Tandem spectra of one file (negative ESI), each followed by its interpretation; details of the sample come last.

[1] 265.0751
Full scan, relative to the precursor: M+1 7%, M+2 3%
strong (>30%): 59.0139 [C2H3O2-] 96.9604 [HO4S-]
medium (5-30%): 79.9575
-> C10H17O6S-; most likely C10H18O6S as [M-H]-. No structure assigned. A better scan would help confirm this. tR 117 s. Energy setting: 77.

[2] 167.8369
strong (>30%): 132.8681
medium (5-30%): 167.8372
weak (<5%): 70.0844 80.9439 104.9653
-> Likely inorganic or metal-containing ion. tR 117 s. Energy setting: 77.

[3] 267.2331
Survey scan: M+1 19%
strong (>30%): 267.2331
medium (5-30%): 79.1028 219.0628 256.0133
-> Ion formula probably C17H31O2-. tR 118 s. Energy setting: 77.

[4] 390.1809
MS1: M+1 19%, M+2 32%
strong (>30%): 130.0878 [C6H12NO2-] 168.0641 223.1102 [C10H20ClO3-] 354.2048 [C17H28N3O5- loss of HCl]
medium (5-30%): 128.9064
-> Ion formula probably C17H29ClN3O5-. tR 118 s. Energy setting: 77.

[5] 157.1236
strong (>30%): 59.0139 [C2H3O2- loss of C7H14] 157.1238 [C9H17O2- (precursor)]
medium (5-30%): 63.0444 [C2H7O2- loss of C7H10]
-> C9H17O2-; most likely C9H18O2 as [M-H]-. No structure assigned. A better scan would help confirm this. The spectrum may be mixed. tR 118 s. Energy setting: 77.
Possible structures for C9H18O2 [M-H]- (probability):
Heptyl acetate, CCCCCCCOC(C)=O 0.27
not listed 0.73

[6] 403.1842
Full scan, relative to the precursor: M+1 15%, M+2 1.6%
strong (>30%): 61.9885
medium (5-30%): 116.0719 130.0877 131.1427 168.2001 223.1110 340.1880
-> Ranked ion formulas (unconfirmed): C16H27N4O8- 0.25. tR 119 s. Energy setting: 77.

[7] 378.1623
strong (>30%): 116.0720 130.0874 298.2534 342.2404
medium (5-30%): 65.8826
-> Ion formula probably C12H28NO12-. Some main peaks are unassigned, so the spectrum may be mixed. The spectrum may be mixed. tR 119 s. Energy setting: 77.

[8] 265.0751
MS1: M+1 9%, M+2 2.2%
strong (>30%): 59.0140 [C2H3O2-] 96.9606 [HO4S-]
medium (5-30%): 56.0449 101.9793
-> C10H17O6S-; most likely C10H18O6S as [M-H]-. No structure assigned. tR 120 s. Energy setting: 77.

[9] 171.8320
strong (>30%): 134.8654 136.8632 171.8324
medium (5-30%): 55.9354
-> Likely inorganic or metal-containing ion. A better scan would help confirm this. tR 120 s. Energy setting: 77.

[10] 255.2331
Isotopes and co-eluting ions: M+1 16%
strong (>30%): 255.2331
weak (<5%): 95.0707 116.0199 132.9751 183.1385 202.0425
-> Ion formula C16H31O2-; adduct and structure open. Possibly formed in the source. tR 121 s. Energy setting: 77.

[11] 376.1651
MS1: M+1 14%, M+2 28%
strong (>30%): 340.1867 [C16H26N3O5- loss of HCl]
medium (5-30%): 116.0720 [C5H10NO2-] 163.8256 209.0944 [C9H18ClO3-] 212.2034 223.1087 [C11H15N2O3-]
-> Ion formula probably C16H27ClN3O5-. tR 121 s. Energy setting: 77.
Possible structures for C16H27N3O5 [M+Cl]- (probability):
CCC(C)C(NC(=O)C1CCC(=O)N1)C(=O)NC(C(=O)O)C(C)C (in silico) 0.10
CC(C)CC(NC(=O)C1CCC(=O)N1)C(=O)NC(C(=O)O)C(C)C (in silico) 0.03
not listed 0.87

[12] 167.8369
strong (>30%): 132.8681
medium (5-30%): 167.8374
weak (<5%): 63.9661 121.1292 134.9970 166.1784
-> Likely inorganic or metal-containing ion. tR 121 s. Energy setting: 77.

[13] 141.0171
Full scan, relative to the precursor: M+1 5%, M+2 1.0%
strong (>30%): 59.0140 [C2H3O2- loss of C2H3NaO2]
weak (<5%): 78.0304 141.0181 [C4H6NaO4- (precursor)]
-> Ion formula probably C4H6NaO4-. Another ion of the same compound would help confirm this. tR 121 s. Energy setting: 77.

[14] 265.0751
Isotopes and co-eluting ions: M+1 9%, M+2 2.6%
strong (>30%): 59.0140 [C2H3O2-] 96.9604 [HO4S-]
medium (5-30%): 51.0638 79.9574 101.9495 109.1168
-> Ion formula C10H17O6S-; adduct and structure open. A better scan would help confirm this. tR 123 s. Energy setting: 77.

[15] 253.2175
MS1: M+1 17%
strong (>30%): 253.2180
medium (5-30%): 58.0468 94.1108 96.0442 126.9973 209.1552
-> Ion formula C16H29O2-; adduct and structure open. Possibly formed in the source. tR 124 s. Energy setting: 77.

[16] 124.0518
strong (>30%): 41.0147 82.0415 [C3H4N3- loss of C2H2O] 124.0522 [C5H6N3O- (precursor)]
-> C5H6N3O-; most likely C5H7N3O as [M-H]-. No structure assigned. The spectrum may be mixed. tR 125 s. Energy setting: 77.

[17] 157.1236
strong (>30%): 59.0140 [C2H3O2- loss of C7H14] 157.1237 [C9H17O2- (precursor)]
medium (5-30%): 79.8930 130.0413
-> C9H17O2-; most likely C9H18O2 as [M-H]-. No structure assigned. The spectrum may be mixed. tR 125 s. Energy setting: 77.
Possible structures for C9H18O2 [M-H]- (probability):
Heptyl acetate, CCCCCCCOC(C)=O 0.32
not listed 0.68

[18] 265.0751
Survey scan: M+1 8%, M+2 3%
strong (>30%): 59.0139 [C2H3O2-] 96.9604 [HO4S-]
medium (5-30%): 79.9578 90.0922 159.9004
-> C10H17O6S-; most likely C10H18O6S as [M-H]-. No structure assigned. A better scan would help confirm this. tR 126 s. Energy setting: 77.

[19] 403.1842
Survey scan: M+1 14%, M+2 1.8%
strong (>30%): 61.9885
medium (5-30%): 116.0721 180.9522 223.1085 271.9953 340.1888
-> Ranked ion formulas (unconfirmed): C16H27N4O8- 0.28. tR 126 s. Energy setting: 77.

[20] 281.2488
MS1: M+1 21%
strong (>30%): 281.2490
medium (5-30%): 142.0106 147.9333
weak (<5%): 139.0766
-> Ion formula probably C18H33O2-. Possibly formed in the source. tR 126 s. Energy setting: 77.

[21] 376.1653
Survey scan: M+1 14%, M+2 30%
strong (>30%): 116.0721 [C5H10NO2-] 340.1885 [C16H26N3O5- loss of HCl]
medium (5-30%): 89.9641 173.9387
-> Ion formula probably C16H27ClN3O5-. tR 127 s. Energy setting: 77.

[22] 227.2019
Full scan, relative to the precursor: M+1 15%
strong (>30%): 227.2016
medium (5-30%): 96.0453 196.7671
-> Ion formula C14H27O2-; adduct and structure open. A better scan would help confirm this. tR 127 s. Energy setting: 77.

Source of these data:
Organism: Escherichia coli
Instrument: Thermo Orbitrap Exploris 240
Preparation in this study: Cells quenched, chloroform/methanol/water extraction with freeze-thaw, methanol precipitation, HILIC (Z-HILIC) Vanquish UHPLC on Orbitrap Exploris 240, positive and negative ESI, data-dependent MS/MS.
Strain: clinical isolate
Dose: 4x MIC
Time: 4 h
Material: bacterial cell pellet
Study: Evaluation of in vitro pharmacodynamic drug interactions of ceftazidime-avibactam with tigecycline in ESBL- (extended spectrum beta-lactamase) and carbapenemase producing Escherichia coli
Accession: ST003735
